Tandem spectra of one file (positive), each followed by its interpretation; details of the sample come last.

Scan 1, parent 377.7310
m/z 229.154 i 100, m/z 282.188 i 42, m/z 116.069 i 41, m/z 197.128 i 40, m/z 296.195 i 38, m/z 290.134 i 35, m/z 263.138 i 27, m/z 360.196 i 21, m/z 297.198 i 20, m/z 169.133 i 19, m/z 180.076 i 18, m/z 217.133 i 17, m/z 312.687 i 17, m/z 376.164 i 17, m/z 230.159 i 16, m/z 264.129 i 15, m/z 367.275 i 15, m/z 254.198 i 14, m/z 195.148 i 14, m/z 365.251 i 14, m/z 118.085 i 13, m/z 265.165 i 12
By mass alone: 118.085 C5H12NO2+, 116.069 C5H10NO2+. Retention time: 205 s.

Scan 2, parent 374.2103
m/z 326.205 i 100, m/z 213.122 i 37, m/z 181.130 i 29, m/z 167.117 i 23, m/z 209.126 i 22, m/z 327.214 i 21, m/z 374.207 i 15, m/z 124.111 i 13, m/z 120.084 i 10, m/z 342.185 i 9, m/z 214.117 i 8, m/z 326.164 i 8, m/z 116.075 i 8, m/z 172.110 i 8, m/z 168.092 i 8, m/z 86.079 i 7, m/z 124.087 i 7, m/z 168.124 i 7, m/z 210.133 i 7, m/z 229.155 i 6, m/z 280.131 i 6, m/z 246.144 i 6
Ranked ion formulas (unconfirmed): C17H32N3O4S+ (score 0.28, explains 86%). Neutral losses: CH4S to 326.205. Retention time: 204 s.

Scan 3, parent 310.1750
m/z 310.176 i 100 ion precursor, m/z 165.102 i 28 ion C9H13N2O+, m/z 193.095 i 12 ion C10H13N2O2+, m/z 194.101 i 5, m/z 164.062 i 4, m/z 120.084 i 3, m/z 201.098 i 2, m/z 167.116 i 2 ion C9H15N2O+, m/z 217.130 i 2, m/z 241.133 i 2, m/z 166.090 i 2, m/z 166.058 i 2, m/z 229.108 i 1, m/z 239.078 i 1, m/z 264.153 i 1, m/z 152.086 i 1, m/z 243.172 i 1 ion C12H23N2O3+, m/z 192.113 i 1 ion C10H14N3O+, m/z 234.162 i 1 ion C13H20N3O+, m/z 255.167 i 1 ion C13H23N2O3+, m/z 244.159 i 1, m/z 104.052 i 1
C15H24N3O4+; most likely C15H23N3O4 as [M+H]+. No structure assigned. A better scan would help confirm this. Retention time: 204 s.

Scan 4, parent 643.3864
m/z 244.128 i 100 ion C10H18N3O4+, m/z 643.379 i 77 ion precursor, m/z 229.152 i 42 ion C11H21N2O3+, m/z 301.146 i 25, m/z 553.340 i 24, m/z 245.128 i 23 ion C14H17N2O2+, m/z 342.235 i 23, m/z 211.142 i 22, m/z 226.117 i 20, m/z 183.146 i 20, m/z 325.183 i 17, m/z 230.109 i 16, m/z 217.129 i 15 ion C8H17N4O3+, m/z 284.140 i 14, m/z 344.192 i 10, m/z 169.133 i 9 ion C9H17N2O+, m/z 376.191 i 9 ion C24H26NO3+, m/z 213.157 i 9, m/z 245.183 i 8 ion C12H25N2O3+, m/z 244.088 i 8, m/z 116.069 i 8, m/z 155.080 i 8
Tentative composition C33H51N6O7+. A better scan would help confirm this. Retention time: 213 s.

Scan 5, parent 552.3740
m/z 552.375 i 100 ion precursor, m/z 229.154 i 83 ion C11H21N2O3+, m/z 211.144 i 39 ion C11H19N2O2+, m/z 183.147 i 20, m/z 230.115 i 11, m/z 324.227 i 10, m/z 230.155 i 8, m/z 342.236 i 6, m/z 306.217 i 5, m/z 212.147 i 4, m/z 326.209 i 3, m/z 184.144 i 3
C28H50N5O6+; most likely C28H49N5O6 as [M+H]+. No structure assigned. Retention time: 209 s.
Structure candidates for C28H49N5O6 [M+H]+, most likely first: CC(C)CC(N)C(=O)N1CCCC1C(=O)NC(CC(C)C)C(=O)N1CCCC1C(=O)NC(CC(C)C)C(=O)O 0.11 | CCC(C)C(N)C(=O)N1CCCC1C(=O)NC(C(=O)N1CCCC1C(=O)NC(C(=O)O)C(C)CC)C(C)CC (in silico) 0.04 | other 0.85

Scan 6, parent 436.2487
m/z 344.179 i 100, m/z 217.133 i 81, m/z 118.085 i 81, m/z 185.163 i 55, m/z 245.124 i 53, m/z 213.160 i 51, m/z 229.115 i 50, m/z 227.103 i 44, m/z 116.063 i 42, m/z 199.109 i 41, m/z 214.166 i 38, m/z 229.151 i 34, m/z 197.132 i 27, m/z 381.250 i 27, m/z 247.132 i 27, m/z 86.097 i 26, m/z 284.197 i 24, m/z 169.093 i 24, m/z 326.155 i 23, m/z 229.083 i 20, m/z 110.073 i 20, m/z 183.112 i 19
By mass alone: 118.085 C5H12NO2+, 86.097 C5H12N+. Possible markers: 86.097 (leucine or isoleucine immonium). Retention time: 206 s.

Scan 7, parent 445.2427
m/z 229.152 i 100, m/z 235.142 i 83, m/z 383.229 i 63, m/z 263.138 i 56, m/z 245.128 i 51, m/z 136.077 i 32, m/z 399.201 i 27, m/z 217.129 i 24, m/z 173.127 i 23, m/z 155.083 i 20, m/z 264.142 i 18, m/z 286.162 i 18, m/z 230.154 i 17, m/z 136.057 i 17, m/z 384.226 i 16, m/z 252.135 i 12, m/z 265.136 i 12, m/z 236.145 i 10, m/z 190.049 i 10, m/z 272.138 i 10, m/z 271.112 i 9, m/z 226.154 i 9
Neutral losses: C2H6O to 399.201. Retention time: 213 s.

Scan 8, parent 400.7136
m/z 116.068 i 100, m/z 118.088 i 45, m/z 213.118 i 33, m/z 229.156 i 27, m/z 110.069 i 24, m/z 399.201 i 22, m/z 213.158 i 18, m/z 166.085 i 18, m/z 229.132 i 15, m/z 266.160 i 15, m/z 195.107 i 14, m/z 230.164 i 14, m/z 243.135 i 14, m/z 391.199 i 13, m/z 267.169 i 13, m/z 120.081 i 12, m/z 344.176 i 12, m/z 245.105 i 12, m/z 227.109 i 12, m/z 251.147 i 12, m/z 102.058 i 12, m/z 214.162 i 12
By mass alone: 118.088 C5H12NO2+. Retention time: 204 s.

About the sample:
Organism or sample type: Staphylococcus epidermidis
Mass spectrometer: maXis
Setting: healthy human skin isolate
Medium: Tryptic Soy Broth
Material: bacterial culture supernatant extract
Extract: methanol
Study: Staphylococcus healthy skin isolates
MassIVE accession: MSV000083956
